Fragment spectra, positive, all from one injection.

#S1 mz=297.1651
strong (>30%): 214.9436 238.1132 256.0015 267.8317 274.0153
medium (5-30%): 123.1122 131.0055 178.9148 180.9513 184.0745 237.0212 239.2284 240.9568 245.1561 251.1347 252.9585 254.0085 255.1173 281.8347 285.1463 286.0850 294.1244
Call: Losses from the precursor: C3H6 to 255.1173. Observed at 4.5 min.

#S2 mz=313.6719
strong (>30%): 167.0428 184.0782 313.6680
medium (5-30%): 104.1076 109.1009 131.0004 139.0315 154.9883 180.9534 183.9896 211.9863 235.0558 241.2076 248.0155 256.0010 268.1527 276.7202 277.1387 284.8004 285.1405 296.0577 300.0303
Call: By mass alone: 109.1009 C8H13+, 104.1076 C5H14NO+. Possible markers: 104.1076 (choline). Observed at 4.5 min.

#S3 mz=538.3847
strong (>30%): 104.1048 184.0724 [C5H15NO4P+] 538.3860 [precursor]
medium (5-30%): 124.9888 135.0038 182.0060 272.8936 337.1999 339.9142 344.9396 349.1623 406.0327 427.9832 451.2710 503.1786 518.9974 520.3752 [C27H55NO6P+ (H2O lost)]
weak (<5%): 363.1153 425.2629 [C20H42O7P+] 469.0030 471.7947 506.3709
Call: Probably LPC 19:0, C27H56NO7P, as [M+H]+. Observed at 6.0 min.

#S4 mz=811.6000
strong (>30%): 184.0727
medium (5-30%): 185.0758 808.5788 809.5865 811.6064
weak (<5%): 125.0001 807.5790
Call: Probably PC 38:4, C46H84NO8P, as [M+H]+. The selected precursor is its M+1 isotope peak. Observed at 8.4 min.

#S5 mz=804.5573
strong (>30%): 184.0725 [C5H15NO4P+]
medium (5-30%): 124.9974 146.9819 625.5208 749.5140 [C43H74O8P+ (C3H5N lost)] 804.5471 [precursor]
weak (<5%): 86.0942 185.0782 603.5323 750.5173 802.5667 802.6982
Call: Probably PC 38:7, C46H78NO8P, as [M+H]+. Observed at 10.6 min.

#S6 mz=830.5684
strong (>30%): 184.0741 830.5671 [precursor]
medium (5-30%): 828.6027
weak (<5%): 86.0961 [C5H12N+] 102.0930 146.9797 185.0716 259.0254 333.8418 402.8542 622.4880 646.4858 647.4754 649.5108 650.5894 693.9900 723.4710 743.9400 826.9656 827.5423 827.9624 828.7114
Call: C48H81NO8P+; most likely C48H80NO8P as [M+H]+. No structure assigned. Likely class: Glycerophospholipids. Observed at 10.7 min.

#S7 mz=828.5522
strong (>30%): 828.5532 [precursor]
medium (5-30%): 146.9799 645.4852 646.4865 769.4799 [C43H71NaO8P+ (C3H9N lost)] 771.4832
weak (<5%): 86.0944 171.1772 184.0645 216.9196 256.9089 354.8906 420.9602 432.7619 528.9105 623.5060 735.2451 770.4785 816.0549 825.2262 825.8571 826.0069
Call: C46H80NNaO8P+; most likely C46H80NO8P as [M+Na]+. No structure assigned. Likely class: Glycerophospholipids. Observed at 13.8 min.

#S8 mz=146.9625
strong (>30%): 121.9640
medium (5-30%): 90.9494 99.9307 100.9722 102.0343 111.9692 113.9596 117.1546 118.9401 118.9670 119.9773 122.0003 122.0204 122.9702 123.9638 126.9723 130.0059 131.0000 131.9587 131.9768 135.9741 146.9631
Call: Losses from the precursor: CO to 118.9670. Observed at 15.0 min.

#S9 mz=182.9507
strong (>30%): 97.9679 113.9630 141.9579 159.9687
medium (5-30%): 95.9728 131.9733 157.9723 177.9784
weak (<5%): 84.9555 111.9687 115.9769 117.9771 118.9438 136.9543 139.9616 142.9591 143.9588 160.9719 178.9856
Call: Reads as inorganic or metal-containing ion. Observed at 15.0 min.

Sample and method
Source: Mus musculus
MS platform: maXis
Dataset: CalTech murine model autism study
Repository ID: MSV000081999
